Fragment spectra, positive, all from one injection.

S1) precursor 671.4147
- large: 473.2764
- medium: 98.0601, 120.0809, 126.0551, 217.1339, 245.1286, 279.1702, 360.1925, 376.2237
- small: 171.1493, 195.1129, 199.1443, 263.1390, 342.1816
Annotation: [M+H]+ of C35H54N6O7; a weak lead is CC(C)CC(NC(=O)C(Cc1ccccc1)NC(=O)C1CCCN1C(=O)C1CCCN1C(=O)C(NC(=O)C(N)C(C)C)C(C)C)C(=O)O or something close to it. Likely class: Polypeptides. (p = 0.57). Elutes at 3.1 min.
Assigned peaks: 473.2764 C25H37N4O5+; 376.2237 C20H30N3O4+; 360.1925 C19H26N3O4+; 279.1702 C15H23N2O3+; 263.1390 C14H19N2O3+; 245.1286 C14H17N2O2+; 217.1339 C13H17N2O+; 195.1129 C10H15N2O2+; 126.0551 C6H8NO2+; 120.0809 C8H10N+; 98.0601 C5H8NO+
Ranked candidates for C35H54N6O7 [M+H]+: CC(C)CC(NC(=O)C(Cc1ccccc1)NC(=O)C1CCCN1C(=O)C1CCCN1C(=O)C(NC(=O)C(N)C(C)C)C(C)C)C(=O)O: 57%; CCC(C)C(NC(=O)C(Cc1ccccc1)NC(=O)C1CCCN1C(=O)C1CCCN1C(=O)C(NC(=O)C(N)C(C)C)C(C)C)C(=O)O (in silico): 5%; not listed: 38%

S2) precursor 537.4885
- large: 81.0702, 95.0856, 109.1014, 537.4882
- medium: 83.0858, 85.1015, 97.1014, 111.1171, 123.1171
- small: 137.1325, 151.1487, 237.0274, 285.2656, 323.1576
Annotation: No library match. Tentative formulas, best first: C34H65O4+, score 0.85; C35H61N4+, score 0.08. The first would be C34H64O4 as [M+H]+. If C34H65O4+: fragments: 151.1487 C11H19+, 137.1325 C10H17+, 123.1171 C9H15+, 111.1171 C8H15+, 109.1014 C8H13+, 97.1014 C7H13+, 95.0856 C7H11+, 85.1015 C6H13+, 83.0858 C6H11+, 81.0702 C6H9+. Elutes at 5.0 min.

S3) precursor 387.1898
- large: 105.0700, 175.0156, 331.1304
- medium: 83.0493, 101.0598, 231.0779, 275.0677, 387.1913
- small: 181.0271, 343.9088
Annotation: Tentative composition C21H27N2O5+. A better scan would help confirm this. (p = 0.71). Elutes at 4.8 min.
Assigned peaks: 387.1913 C21H27N2O5+ precursor; 331.1304 C17H19N2O5+ loss of C4H8; 275.0677 C13H11N2O5+; 231.0779 C12H11N2O3+; 105.0700 C8H9+; 101.0598 C5H9O2+; 83.0493 C5H7O+

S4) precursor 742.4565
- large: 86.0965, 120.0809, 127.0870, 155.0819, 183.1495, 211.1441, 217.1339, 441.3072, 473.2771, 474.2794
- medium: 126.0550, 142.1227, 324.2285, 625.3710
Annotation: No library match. No confident formula. Fragments with one fitting formula: 127.0870 C6H11N2O+, 120.0809 C8H10N+, 86.0965 C5H12N+. Commonly read as 120.0809 (phenylalanine immonium), 86.0965 (leucine or isoleucine immonium), though other structures fit. Elutes at 3.3 min.

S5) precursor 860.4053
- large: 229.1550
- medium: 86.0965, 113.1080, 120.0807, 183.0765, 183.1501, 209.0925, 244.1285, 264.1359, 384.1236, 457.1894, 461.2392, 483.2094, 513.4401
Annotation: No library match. No confident formula. Fragments with one fitting formula: 120.0807 C8H10N+, 113.1080 C6H13N2+, 86.0965 C5H12N+. Elutes at 3.2 min.

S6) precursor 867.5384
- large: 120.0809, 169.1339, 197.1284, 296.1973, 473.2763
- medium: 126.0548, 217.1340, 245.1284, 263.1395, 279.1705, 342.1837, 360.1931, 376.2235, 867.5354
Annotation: Tentative composition C45H71N8O9+. (p = 0.66). Elutes at 3.5 min.
Assigned peaks: 867.5354 C45H71N8O9+ precursor; 296.1973 C15H26N3O3+; 279.1705 C15H23N2O3+; 263.1395 C14H19N2O3+; 245.1284 C14H17N2O2+; 217.1340 C13H17N2O+; 197.1284 C10H17N2O2+; 169.1339 C9H17N2O+; 126.0548 C6H8NO2+; 120.0809 C8H10N+

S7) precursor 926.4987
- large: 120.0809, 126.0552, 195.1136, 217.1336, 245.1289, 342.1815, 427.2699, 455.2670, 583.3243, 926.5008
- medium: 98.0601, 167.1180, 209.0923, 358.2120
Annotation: [M+H]+ of C45H67N9O12; a weak lead is CCC(C)C(NC(=O)C(Cc1ccccc1)NC(=O)C1CCCN1C(=O)C1CCCN1C(=O)C(N)C(C)C)C(=O)NC(CCC(N)=O)C(=O)N1CCCC1C(=O)NC(CCC(=O)O)C(=O)O or something close to it. Likely class: Polypeptides. (p = 0.51). Elutes at 3.5 min.
Assigned peaks: 926.5008 C45H68N9O12+ precursor; 342.1815 C19H24N3O3+; 245.1289 C14H17N2O2+; 217.1336 C13H17N2O+; 209.0923 C10H13N2O3+; 195.1136 C10H15N2O2+; 167.1180 C9H15N2O+; 126.0552 C6H8NO2+; 120.0809 C8H10N+; 98.0601 C5H8NO+

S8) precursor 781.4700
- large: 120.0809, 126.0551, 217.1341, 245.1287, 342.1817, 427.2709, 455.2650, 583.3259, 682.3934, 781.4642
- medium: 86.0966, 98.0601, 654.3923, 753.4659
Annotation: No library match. No confident formula. Fragments with one fitting formula: 120.0809 C8H10N+, 86.0966 C5H12N+. Commonly read as 120.0809 (phenylalanine immonium), 86.0966 (leucine or isoleucine immonium), though other structures fit. Elutes at 3.1 min.

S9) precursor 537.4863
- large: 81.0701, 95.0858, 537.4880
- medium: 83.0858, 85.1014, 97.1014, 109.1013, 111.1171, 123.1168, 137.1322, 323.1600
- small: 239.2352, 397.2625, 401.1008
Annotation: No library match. Tentative formulas, best first: C34H65O4+, score 0.61. If C34H65O4+: fragment formulas: 137.1322 C10H17+, 123.1168 C9H15+, 111.1171 C8H15+, 109.1013 C8H13+, 97.1014 C7H13+, 95.0858 C7H11+, 85.1014 C6H13+, 83.0858 C6H11+, 81.0701 C6H9+. Elutes at 5.0 min.

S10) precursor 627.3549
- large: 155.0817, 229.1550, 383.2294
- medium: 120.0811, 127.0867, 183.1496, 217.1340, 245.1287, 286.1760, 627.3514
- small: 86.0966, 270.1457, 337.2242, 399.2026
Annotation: Likely Isoleucine, L-prolyl-phenylalanyl-prolylglycyl-prolyl-, CCC(C)C(NC(=O)C1CCCN1C(=O)CNC(=O)C1CCCN1C(=O)C(Cc1ccccc1)NC(=O)C1CCCN1)C(=O)O or a close isomer (C32H46N6O7, [M+H]+). Likely class: Polypeptides. (p = 0.72). Elutes at 3.1 min.
Assigned peaks: 627.3514 C32H47N6O7+ precursor; 399.2026 C21H27N4O4+; 383.2294 C18H31N4O5+; 286.1760 C13H24N3O4+; 270.1457 C12H20N3O4+; 245.1287 C14H17N2O2+; 229.1550 C11H21N2O3+; 217.1340 C13H17N2O+; 183.1496 C10H19N2O+; 155.0817 C7H11N2O2+; 127.0867 C6H11N2O+; 120.0811 C8H10N+; 86.0966 C5H12N+
Ranked candidates for C32H46N6O7 [M+H]+: Isoleucine, L-prolyl-phenylalanyl-prolylglycyl-prolyl-, CCC(C)C(NC(=O)C1CCCN1C(=O)CNC(=O)C1CCCN1C(=O)C(Cc1ccccc1)NC(=O)C1CCCN1)C(=O)O: 72%; CC(C)CC(NC(=O)C1CCCN1C(=O)CNC(=O)C1CCCN1C(=O)C(Cc1ccccc1)NC(=O)C1CCCN1)C(=O)O (in silico): 3%; not listed: 25%

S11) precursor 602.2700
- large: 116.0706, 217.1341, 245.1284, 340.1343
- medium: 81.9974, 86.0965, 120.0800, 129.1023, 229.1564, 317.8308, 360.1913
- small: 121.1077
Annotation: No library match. No confident formula. Fragments with one fitting formula: 120.0800 C8H10N+, 116.0706 C5H10NO2+, 86.0965 C5H12N+. Commonly read as 86.0965 (leucine or isoleucine immonium), though other structures fit. Elutes at 3.2 min.

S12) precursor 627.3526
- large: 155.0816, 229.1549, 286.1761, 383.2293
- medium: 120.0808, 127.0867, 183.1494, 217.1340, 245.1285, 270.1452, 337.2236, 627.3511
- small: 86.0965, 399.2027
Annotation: Likely Isoleucine, L-prolyl-phenylalanyl-prolylglycyl-prolyl-, CCC(C)C(NC(=O)C1CCCN1C(=O)CNC(=O)C1CCCN1C(=O)C(Cc1ccccc1)NC(=O)C1CCCN1)C(=O)O or a close isomer (C32H46N6O7, [M+H]+). Likely class: Polypeptides. (p = 0.72). Elutes at 3.1 min.
Assigned peaks: 627.3511 C32H47N6O7+ precursor; 399.2027 C21H27N4O4+; 383.2293 C18H31N4O5+; 286.1761 C13H24N3O4+; 270.1452 C12H20N3O4+; 245.1285 C14H17N2O2+; 229.1549 C11H21N2O3+; 217.1340 C13H17N2O+; 183.1494 C10H19N2O+; 155.0816 C7H11N2O2+; 127.0867 C6H11N2O+; 120.0808 C8H10N+; 86.0965 C5H12N+
Ranked candidates for C32H46N6O7 [M+H]+: Isoleucine, L-prolyl-phenylalanyl-prolylglycyl-prolyl-, CCC(C)C(NC(=O)C1CCCN1C(=O)CNC(=O)C1CCCN1C(=O)C(Cc1ccccc1)NC(=O)C1CCCN1)C(=O)O: 72%; CC(C)CC(NC(=O)C1CCCN1C(=O)CNC(=O)C1CCCN1C(=O)C(Cc1ccccc1)NC(=O)C1CCCN1)C(=O)O (in silico): 3%; not listed: 25%

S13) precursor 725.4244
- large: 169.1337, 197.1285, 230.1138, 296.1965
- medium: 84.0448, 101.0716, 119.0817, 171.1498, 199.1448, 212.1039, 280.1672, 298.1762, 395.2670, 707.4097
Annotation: Likely formula C33H56N8O10 ([M+H]+, ion C33H57N8O10+). Likely class: Carboxylic acids and derivatives. (p = 0.82). Elutes at 3.4 min.
Assigned peaks: 707.4097 C33H55N8O9+ loss of H2O; 296.1965 C15H26N3O3+; 212.1039 C9H14N3O3+; 199.1448 C10H19N2O2+; 197.1285 C10H17N2O2+; 171.1498 C9H19N2O+; 169.1337 C9H17N2O+; 119.0817 C4H11N2O2+; 101.0716 C4H9N2O+; 84.0448 C4H6NO+

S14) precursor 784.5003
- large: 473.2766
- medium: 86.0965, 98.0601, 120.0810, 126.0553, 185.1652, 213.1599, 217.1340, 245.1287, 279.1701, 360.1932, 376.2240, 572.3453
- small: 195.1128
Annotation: Likely formula C41H65N7O8 ([M+H]+, ion C41H66N7O8+). (p = 0.75). Elutes at 3.5 min.
Assigned peaks: 572.3453 C30H46N5O6+; 473.2766 C25H37N4O5+; 279.1701 C15H23N2O3+; 245.1287 C14H17N2O2+; 217.1340 C13H17N2O+; 213.1599 C11H21N2O2+; 195.1128 C10H15N2O2+; 185.1652 C10H21N2O+; 126.0553 C6H8NO2+; 120.0810 C8H10N+; 98.0601 C5H8NO+; 86.0965 C5H12N+

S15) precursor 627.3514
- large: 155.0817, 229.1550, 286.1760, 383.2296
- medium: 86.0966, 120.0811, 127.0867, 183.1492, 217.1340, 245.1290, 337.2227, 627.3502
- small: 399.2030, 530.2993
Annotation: Likely Isoleucine, L-prolyl-phenylalanyl-prolylglycyl-prolyl-, CCC(C)C(NC(=O)C1CCCN1C(=O)CNC(=O)C1CCCN1C(=O)C(Cc1ccccc1)NC(=O)C1CCCN1)C(=O)O or a close isomer (C32H46N6O7, [M+H]+). Likely class: Polypeptides. (p = 0.72). Elutes at 3.2 min.
Assigned peaks: 627.3502 C32H47N6O7+ precursor; 399.2030 C21H27N4O4+; 383.2296 C18H31N4O5+; 286.1760 C13H24N3O4+; 245.1290 C14H17N2O2+; 229.1550 C11H21N2O3+; 217.1340 C13H17N2O+; 183.1492 C10H19N2O+; 155.0817 C7H11N2O2+; 127.0867 C6H11N2O+; 120.0811 C8H10N+; 86.0966 C5H12N+
Ranked candidates for C32H46N6O7 [M+H]+: Isoleucine, L-prolyl-phenylalanyl-prolylglycyl-prolyl-, CCC(C)C(NC(=O)C1CCCN1C(=O)CNC(=O)C1CCCN1C(=O)C(Cc1ccccc1)NC(=O)C1CCCN1)C(=O)O: 72%; CC(C)CC(NC(=O)C1CCCN1C(=O)CNC(=O)C1CCCN1C(=O)C(Cc1ccccc1)NC(=O)C1CCCN1)C(=O)O (in silico): 3%; not listed: 25%

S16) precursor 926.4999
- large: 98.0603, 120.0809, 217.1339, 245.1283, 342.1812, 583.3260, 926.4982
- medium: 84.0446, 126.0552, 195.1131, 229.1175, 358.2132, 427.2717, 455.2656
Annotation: [M+H]+ of C45H67N9O12; a weak lead is CCC(C)C(NC(=O)C(Cc1ccccc1)NC(=O)C1CCCN1C(=O)C1CCCN1C(=O)C(N)C(C)C)C(=O)NC(CCC(N)=O)C(=O)N1CCCC1C(=O)NC(CCC(=O)O)C(=O)O or something close to it. Likely class: Polypeptides. (p = 0.51). Elutes at 3.3 min.
Assigned peaks: 926.4982 C45H68N9O12+ precursor; 358.2132 C20H28N3O3+; 342.1812 C19H24N3O3+; 245.1283 C14H17N2O2+; 217.1339 C13H17N2O+; 195.1131 C10H15N2O2+; 126.0552 C6H8NO2+; 120.0809 C8H10N+; 98.0603 C5H8NO+; 84.0446 C4H6NO+

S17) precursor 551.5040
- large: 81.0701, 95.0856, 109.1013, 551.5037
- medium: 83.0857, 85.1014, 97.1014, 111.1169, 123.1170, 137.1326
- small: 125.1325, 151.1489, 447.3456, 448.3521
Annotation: Tentative composition C35H67O4+. Likely class: Glycerolipids. (p = 0.70). Elutes at 4.9 min.
Assigned peaks: 551.5037 C35H67O4+ precursor; 137.1326 C10H17+; 125.1325 C9H17+; 123.1170 C9H15+; 111.1169 C8H15+; 109.1013 C8H13+; 97.1014 C7H13+; 95.0856 C7H11+; 85.1014 C6H13+; 83.0857 C6H11+; 81.0701 C6H9+

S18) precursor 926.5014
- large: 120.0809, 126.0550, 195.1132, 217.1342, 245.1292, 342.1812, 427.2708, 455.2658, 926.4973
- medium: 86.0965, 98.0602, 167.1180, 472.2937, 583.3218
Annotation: [M+H]+ of C45H67N9O12; a weak lead is CCC(C)C(NC(=O)C(Cc1ccccc1)NC(=O)C1CCCN1C(=O)C1CCCN1C(=O)C(N)C(C)C)C(=O)NC(CCC(N)=O)C(=O)N1CCCC1C(=O)NC(CCC(=O)O)C(=O)O or something close to it. Likely class: Polypeptides. (p = 0.51). Elutes at 3.5 min.
Assigned peaks: 926.4973 C45H68N9O12+ precursor; 342.1812 C19H24N3O3+; 245.1292 C14H17N2O2+; 217.1342 C13H17N2O+; 195.1132 C10H15N2O2+; 167.1180 C9H15N2O+; 126.0550 C6H8NO2+; 120.0809 C8H10N+; 98.0602 C5H8NO+; 86.0965 C5H12N+

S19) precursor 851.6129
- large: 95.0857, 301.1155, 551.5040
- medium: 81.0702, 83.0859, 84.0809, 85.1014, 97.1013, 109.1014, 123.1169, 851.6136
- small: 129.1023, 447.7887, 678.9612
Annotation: [M+H]+ of C44H87N2O11P; a weak lead is CCCCCCCCCCCCCCCCC(=O)OCC(COP(=O)(O)OCC(O)COC(=O)C(N)CCCCN)OC(=O)CCCCCCCCCCCCCC or something close to it. Likely class: Glycerophospholipids. (p = 0.52). Elutes at 5.0 min.
Assigned peaks: 851.6136 C44H88N2O11P+ precursor; 123.1169 C9H15+; 109.1014 C8H13+; 97.1013 C7H13+; 95.0857 C7H11+; 85.1014 C6H13+; 84.0809 C5H10N+; 83.0859 C6H11+; 81.0702 C6H9+
Ranked candidates for C44H87N2O11P [M+H]+: CCC(C)CCCCCCCCCCCCC(=O)OCC(COP(=O)(O)OCC(O)COC(=O)C(N)CCCCN)OC(=O)CCCCCCCCCCC(C)CC: 29%; CCCCCCCCCCCCCCCC(=O)OCC(COP(=O)(O)OCC(O)COC(=O)C(N)CCCCN)OC(=O)CCCCCCCCCCCCCCC: 17%; CCCCCCCCCCCCCCCCC(=O)OCC(COP(=O)(O)OCC(O)COC(=O)C(N)CCCCN)OC(=O)CCCCCCCCCCCCCC: 13%; not listed: 41%

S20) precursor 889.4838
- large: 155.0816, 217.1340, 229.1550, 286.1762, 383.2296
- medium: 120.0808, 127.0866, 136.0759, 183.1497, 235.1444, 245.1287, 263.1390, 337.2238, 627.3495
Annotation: [M+H]+ of C46H64N8O10; a weak lead is CCC(C)C(NC(=O)C1CCCN1C(=O)CNC(=O)C1CCCN1C(=O)C(Cc1ccccc1)NC(=O)C1CCCN1C(=O)C(Cc1ccc(O)cc1)NC(=O)C(N)C(C)C)C(=O)O or something close to it. Likely class: Carboxylic acids and derivatives. (p = 0.52). Elutes at 3.2 min.
Assigned peaks: 263.1390 C14H19N2O3+; 245.1287 C14H17N2O2+; 235.1444 C13H19N2O2+; 229.1550 C11H21N2O3+; 217.1340 C13H17N2O+; 183.1497 C10H19N2O+; 155.0816 C7H11N2O2+; 136.0759 C8H10NO+; 127.0866 C6H11N2O+; 120.0808 C8H10N+
Ranked candidates for C46H64N8O10 [M+H]+: CCC(C)C(NC(=O)C1CCCN1C(=O)CNC(=O)C1CCCN1C(=O)C(Cc1ccccc1)NC(=O)C1CCCN1C(=O)C(Cc1ccc(O)cc1)NC(=O)C(N)C(C)C)C(=O)O: 23%; CCC(C)C(NC(=O)C1CCCN1C(=O)CNC(=O)C1CCCN1C(=O)C(Cc1ccccc1)NC(=O)C1CCCN1C(=O)C(NC(=O)C(N)Cc1ccc(O)cc1)C(C)C)C(=O)O (in silico): 3%; not listed: 74%

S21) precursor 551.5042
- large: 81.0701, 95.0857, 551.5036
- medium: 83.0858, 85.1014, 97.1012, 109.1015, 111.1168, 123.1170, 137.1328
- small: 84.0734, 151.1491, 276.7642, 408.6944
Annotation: Tentative composition C35H67O4+. Likely class: Glycerolipids. (p = 0.70). Elutes at 4.7 min.
Assigned peaks: 551.5036 C35H67O4+ precursor; 151.1491 C11H19+; 137.1328 C10H17+; 123.1170 C9H15+; 111.1168 C8H15+; 109.1015 C8H13+; 97.1012 C7H13+; 95.0857 C7H11+; 85.1014 C6H13+; 83.0858 C6H11+; 81.0701 C6H9+

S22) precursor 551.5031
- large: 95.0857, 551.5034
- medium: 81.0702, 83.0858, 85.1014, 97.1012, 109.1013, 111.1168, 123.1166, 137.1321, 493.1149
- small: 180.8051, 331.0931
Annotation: Tentative composition C35H67O4+. Likely class: Glycerolipids. (p = 0.70). Elutes at 4.4 min.
Assigned peaks: 551.5034 C35H67O4+ precursor; 137.1321 C10H17+; 123.1166 C9H15+; 111.1168 C8H15+; 109.1013 C8H13+; 97.1012 C7H13+; 95.0857 C7H11+; 85.1014 C6H13+; 83.0858 C6H11+; 81.0702 C6H9+

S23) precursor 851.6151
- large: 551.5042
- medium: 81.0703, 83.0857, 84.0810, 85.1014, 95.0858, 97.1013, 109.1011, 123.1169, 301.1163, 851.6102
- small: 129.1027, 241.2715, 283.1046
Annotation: [M+H]+ of C44H87N2O11P; a weak lead is CCCCCCCCCCCCCCCCC(=O)OCC(COP(=O)(O)OCC(O)COC(=O)C(N)CCCCN)OC(=O)CCCCCCCCCCCCCC or something close to it. Likely class: Glycerophospholipids. (p = 0.52). Elutes at 5.1 min.
Assigned peaks: 851.6102 C44H88N2O11P+ precursor; 301.1163 C9H22N2O7P+; 123.1169 C9H15+; 109.1011 C8H13+; 97.1013 C7H13+; 95.0858 C7H11+; 85.1014 C6H13+; 84.0810 C5H10N+; 83.0857 C6H11+; 81.0703 C6H9+
Ranked candidates for C44H87N2O11P [M+H]+: CCC(C)CCCCCCCCCCCCC(=O)OCC(COP(=O)(O)OCC(O)COC(=O)C(N)CCCCN)OC(=O)CCCCCCCCCCC(C)CC: 29%; CCCCCCCCCCCCCCCC(=O)OCC(COP(=O)(O)OCC(O)COC(=O)C(N)CCCCN)OC(=O)CCCCCCCCCCCCCCC: 17%; CCCCCCCCCCCCCCCCC(=O)OCC(COP(=O)(O)OCC(O)COC(=O)C(N)CCCCN)OC(=O)CCCCCCCCCCCCCC: 13%; not listed: 41%

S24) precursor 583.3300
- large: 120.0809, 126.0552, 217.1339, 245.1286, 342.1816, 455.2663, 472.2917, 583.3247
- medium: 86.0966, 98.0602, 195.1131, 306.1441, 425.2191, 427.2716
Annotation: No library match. No confident formula. Fragments with one fitting formula: 126.0552 C6H8NO2+, 120.0809 C8H10N+, 86.0966 C5H12N+. Commonly read as 120.0809 (phenylalanine immonium), 86.0966 (leucine or isoleucine immonium), though other structures fit. Elutes at 3.1 min.

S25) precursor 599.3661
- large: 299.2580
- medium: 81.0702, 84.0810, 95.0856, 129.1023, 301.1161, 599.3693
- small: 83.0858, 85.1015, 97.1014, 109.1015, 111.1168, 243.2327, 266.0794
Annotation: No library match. No confident formula. Fragments with one fitting formula: 95.0856 C7H11+, 84.0810 C5H10N+, 81.0702 C6H9+. Commonly read as 84.0810 (lysine or pipecolate immonium), though other structures fit. Elutes at 5.0 min.

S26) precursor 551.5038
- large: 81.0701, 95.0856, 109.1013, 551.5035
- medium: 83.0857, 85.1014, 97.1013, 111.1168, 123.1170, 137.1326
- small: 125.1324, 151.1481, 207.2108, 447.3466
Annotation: Tentative composition C35H67O4+. Likely class: Glycerolipids. (p = 0.70). Elutes at 4.9 min.
Assigned peaks: 551.5035 C35H67O4+ precursor; 151.1481 C11H19+; 137.1326 C10H17+; 125.1324 C9H17+; 123.1170 C9H15+; 111.1168 C8H15+; 109.1013 C8H13+; 97.1013 C7H13+; 95.0856 C7H11+; 85.1014 C6H13+; 83.0857 C6H11+; 81.0701 C6H9+

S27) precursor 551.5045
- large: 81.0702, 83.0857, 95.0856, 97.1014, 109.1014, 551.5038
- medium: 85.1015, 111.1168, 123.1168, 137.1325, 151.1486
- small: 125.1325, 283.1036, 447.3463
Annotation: Tentative composition C35H67O4+. Likely class: Glycerolipids. (p = 0.70). Elutes at 4.8 min.
Assigned peaks: 551.5038 C35H67O4+ precursor; 151.1486 C11H19+; 137.1325 C10H17+; 125.1325 C9H17+; 123.1168 C9H15+; 111.1168 C8H15+; 109.1014 C8H13+; 97.1014 C7H13+; 95.0856 C7H11+; 85.1015 C6H13+; 83.0857 C6H11+; 81.0702 C6H9+

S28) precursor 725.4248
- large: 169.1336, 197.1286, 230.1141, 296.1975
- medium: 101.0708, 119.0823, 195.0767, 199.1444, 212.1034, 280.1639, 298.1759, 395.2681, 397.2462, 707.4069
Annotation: Likely formula C33H56N8O10 ([M+H]+, ion C33H57N8O10+). Likely class: Carboxylic acids and derivatives. (p = 0.82). Elutes at 3.2 min.
Assigned peaks: 707.4069 C33H55N8O9+ loss of H2O; 298.1759 C14H24N3O4+; 296.1975 C15H26N3O3+; 212.1034 C9H14N3O3+; 199.1444 C10H19N2O2+; 197.1286 C10H17N2O2+; 195.0767 C9H11N2O3+; 169.1336 C9H17N2O+; 119.0823 C4H11N2O2+; 101.0708 C4H9N2O+

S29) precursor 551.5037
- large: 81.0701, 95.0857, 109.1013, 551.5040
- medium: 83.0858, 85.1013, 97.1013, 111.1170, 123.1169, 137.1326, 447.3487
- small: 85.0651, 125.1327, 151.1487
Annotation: Tentative composition C35H67O4+. Likely class: Glycerolipids. (p = 0.70). Elutes at 5.0 min.
Assigned peaks: 551.5040 C35H67O4+ precursor; 151.1487 C11H19+; 137.1326 C10H17+; 125.1327 C9H17+; 123.1169 C9H15+; 111.1170 C8H15+; 109.1013 C8H13+; 97.1013 C7H13+; 95.0857 C7H11+; 85.1013 C6H13+; 85.0651 C5H9O+; 83.0858 C6H11+; 81.0701 C6H9+

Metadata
Organism: Bacillus subtilis
Mass spectrometer: Q Exactive
Preparation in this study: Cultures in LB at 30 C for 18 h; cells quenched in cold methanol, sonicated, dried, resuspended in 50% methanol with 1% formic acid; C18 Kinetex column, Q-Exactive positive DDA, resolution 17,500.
Strain: NCBI 3610
Material: whole cells
Genotype: wild type
Medium: LB
Project: Bacilus subtilis fungus interaction II
Tags: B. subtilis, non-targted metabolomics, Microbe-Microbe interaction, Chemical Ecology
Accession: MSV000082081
